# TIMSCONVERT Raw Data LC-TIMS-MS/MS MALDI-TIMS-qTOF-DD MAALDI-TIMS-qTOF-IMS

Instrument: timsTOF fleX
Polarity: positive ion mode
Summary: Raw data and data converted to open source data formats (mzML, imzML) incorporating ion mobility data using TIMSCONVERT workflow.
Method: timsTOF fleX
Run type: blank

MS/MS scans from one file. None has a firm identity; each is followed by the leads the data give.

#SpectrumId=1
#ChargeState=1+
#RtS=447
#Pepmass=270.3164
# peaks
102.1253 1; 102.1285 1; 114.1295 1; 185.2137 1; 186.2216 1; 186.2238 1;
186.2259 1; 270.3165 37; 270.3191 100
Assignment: Ion formula probably C18H40N+.

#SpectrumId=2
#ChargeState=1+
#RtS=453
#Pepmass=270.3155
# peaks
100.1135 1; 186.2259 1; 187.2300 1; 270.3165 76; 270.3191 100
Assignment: Ion formula probably C18H40N+.

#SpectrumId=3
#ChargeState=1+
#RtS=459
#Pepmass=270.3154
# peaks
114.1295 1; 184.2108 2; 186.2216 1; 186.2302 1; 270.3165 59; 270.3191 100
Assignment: Ion formula probably C18H40N+.

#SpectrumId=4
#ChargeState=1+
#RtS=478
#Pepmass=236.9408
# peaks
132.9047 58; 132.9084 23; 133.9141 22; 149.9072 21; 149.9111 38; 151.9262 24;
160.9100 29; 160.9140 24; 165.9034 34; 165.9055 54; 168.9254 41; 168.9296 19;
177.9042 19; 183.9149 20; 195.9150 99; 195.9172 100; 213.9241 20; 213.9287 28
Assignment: Likely inorganic or metal-containing ion. Confidence 0.65.

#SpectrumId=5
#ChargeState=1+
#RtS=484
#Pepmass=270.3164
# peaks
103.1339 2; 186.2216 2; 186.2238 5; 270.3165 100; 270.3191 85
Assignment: Ion formula probably C18H40N+. A better scan would help confirm this.

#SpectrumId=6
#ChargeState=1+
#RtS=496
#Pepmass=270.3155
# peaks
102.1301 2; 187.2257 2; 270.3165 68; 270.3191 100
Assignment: Ion formula probably C18H40N+. A better scan would help confirm this.

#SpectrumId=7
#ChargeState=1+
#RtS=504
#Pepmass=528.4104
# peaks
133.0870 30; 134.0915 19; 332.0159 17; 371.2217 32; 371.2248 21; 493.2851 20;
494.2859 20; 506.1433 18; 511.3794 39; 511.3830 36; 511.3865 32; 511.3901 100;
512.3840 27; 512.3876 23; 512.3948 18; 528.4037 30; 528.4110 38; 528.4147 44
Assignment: Ion formula probably C26H58NO9+. This spectrum alone may not be enough to confirm it.

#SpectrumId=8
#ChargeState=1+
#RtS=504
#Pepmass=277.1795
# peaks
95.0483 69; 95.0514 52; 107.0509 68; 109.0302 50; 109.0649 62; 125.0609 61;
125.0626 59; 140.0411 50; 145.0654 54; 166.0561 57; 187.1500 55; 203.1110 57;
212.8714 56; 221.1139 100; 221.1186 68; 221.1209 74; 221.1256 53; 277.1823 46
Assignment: Ion formula probably C17H25O3+. Another ion of the same compound would help confirm this. Some main peaks are unassigned, so the spectrum may be mixed.

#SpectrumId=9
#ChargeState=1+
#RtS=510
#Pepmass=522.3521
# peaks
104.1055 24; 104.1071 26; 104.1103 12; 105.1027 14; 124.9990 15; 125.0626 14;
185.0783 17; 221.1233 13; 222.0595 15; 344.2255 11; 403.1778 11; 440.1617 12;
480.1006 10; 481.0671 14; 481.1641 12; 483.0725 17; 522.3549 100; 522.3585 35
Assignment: Ion formula probably C26H53NO7P+.

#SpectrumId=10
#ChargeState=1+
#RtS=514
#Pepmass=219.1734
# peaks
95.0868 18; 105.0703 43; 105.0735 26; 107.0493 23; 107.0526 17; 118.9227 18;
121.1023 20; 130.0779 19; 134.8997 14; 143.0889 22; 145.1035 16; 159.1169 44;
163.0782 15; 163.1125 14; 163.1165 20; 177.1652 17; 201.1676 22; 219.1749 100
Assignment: Ion formula probably C15H23O+.

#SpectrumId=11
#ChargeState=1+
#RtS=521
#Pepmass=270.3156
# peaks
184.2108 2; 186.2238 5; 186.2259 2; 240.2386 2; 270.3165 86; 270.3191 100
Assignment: Ion formula probably C18H40N+.

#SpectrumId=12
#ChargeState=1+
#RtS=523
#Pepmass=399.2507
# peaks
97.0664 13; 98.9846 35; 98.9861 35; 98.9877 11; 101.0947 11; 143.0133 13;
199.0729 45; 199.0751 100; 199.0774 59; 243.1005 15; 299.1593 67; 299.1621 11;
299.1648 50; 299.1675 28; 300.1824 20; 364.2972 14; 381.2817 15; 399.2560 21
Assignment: Ion formula C18H40O7P+; adduct and structure open.

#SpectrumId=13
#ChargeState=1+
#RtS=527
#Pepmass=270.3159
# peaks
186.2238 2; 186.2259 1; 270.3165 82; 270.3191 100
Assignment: Ion formula probably C18H40N+. A better scan would help confirm this.

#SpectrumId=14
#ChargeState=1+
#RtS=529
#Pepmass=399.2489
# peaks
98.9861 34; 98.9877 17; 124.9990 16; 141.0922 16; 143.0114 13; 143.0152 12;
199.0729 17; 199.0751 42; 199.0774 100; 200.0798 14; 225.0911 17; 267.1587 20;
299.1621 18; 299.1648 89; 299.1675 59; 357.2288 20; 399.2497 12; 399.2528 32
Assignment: Ion formula probably C18H40O7P+. Some main peaks are unassigned, so the spectrum may be mixed.

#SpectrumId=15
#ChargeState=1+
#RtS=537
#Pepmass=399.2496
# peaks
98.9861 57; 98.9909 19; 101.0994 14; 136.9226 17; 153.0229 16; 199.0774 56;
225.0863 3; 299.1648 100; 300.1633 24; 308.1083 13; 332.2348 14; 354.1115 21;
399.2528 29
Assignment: Ion formula C18H40O7P+; adduct and structure open. Some main peaks are unassigned, so the spectrum may be mixed.

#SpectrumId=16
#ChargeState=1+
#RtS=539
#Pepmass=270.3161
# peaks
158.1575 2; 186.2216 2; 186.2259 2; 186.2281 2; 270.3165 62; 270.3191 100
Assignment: Ion formula probably C18H40N+.

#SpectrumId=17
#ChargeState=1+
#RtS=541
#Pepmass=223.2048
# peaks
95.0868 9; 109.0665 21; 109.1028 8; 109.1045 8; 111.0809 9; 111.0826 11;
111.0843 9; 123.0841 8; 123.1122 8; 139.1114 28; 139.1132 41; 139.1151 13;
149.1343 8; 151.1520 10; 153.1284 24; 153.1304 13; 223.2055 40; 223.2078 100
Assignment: Ion formula probably C15H27O+. A better scan would help confirm this.

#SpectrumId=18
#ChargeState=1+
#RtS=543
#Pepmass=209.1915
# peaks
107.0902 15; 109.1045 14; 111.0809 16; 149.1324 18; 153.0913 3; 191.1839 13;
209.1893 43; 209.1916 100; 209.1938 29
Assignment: Ion formula probably C14H25O+.

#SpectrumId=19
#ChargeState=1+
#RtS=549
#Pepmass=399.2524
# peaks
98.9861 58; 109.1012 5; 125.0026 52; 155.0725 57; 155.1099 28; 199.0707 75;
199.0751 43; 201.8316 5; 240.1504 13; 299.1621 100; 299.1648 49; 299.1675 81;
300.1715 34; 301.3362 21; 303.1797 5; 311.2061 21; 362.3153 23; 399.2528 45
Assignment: Tentatively Tri(butoxyethyl)phosphate, CCCCOCCOP(=O)(OCCOCCCC)OCCOCCCC (C18H39O7P, [M+H]+). Some main peaks are unassigned, so the spectrum may be mixed.

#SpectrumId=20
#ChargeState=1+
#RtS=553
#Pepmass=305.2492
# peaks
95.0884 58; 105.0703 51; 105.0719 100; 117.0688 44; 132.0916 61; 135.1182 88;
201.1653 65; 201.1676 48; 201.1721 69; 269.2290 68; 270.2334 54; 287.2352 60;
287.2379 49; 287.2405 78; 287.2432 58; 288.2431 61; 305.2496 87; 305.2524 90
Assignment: Ion formula probably C20H33O2+.

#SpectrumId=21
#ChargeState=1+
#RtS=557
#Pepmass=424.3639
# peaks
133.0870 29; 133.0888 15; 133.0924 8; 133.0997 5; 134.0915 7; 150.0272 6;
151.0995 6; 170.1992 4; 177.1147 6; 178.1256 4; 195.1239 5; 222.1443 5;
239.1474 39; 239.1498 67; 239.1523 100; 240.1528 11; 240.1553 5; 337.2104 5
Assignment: Ion formula probably C22H50NO6+. Confidence 0.62.

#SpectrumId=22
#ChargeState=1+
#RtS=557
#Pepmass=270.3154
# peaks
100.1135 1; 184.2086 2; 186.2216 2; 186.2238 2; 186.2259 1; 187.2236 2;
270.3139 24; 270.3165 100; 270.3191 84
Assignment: Ion formula probably C18H40N+.

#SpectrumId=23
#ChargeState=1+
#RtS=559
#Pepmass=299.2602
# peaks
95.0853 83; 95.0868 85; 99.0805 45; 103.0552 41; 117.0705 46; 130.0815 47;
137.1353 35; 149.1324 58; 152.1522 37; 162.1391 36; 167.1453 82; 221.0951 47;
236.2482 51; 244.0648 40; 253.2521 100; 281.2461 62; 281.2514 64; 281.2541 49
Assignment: Tentatively the lipid FA 18:1;O (C18H34O3, [M+H]+). Confidence 0.56.

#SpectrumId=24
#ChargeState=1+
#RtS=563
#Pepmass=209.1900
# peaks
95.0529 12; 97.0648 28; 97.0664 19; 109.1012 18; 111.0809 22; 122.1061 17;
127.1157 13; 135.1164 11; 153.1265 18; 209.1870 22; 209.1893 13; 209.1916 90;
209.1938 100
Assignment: Ion formula probably C14H25O+. Confidence 0.65.

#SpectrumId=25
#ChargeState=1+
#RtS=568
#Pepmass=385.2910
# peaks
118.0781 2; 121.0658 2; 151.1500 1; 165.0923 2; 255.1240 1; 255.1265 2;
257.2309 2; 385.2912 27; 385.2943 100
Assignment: Ion formula probably C20H42NaO5+. Another ion of the same compound would help confirm this.
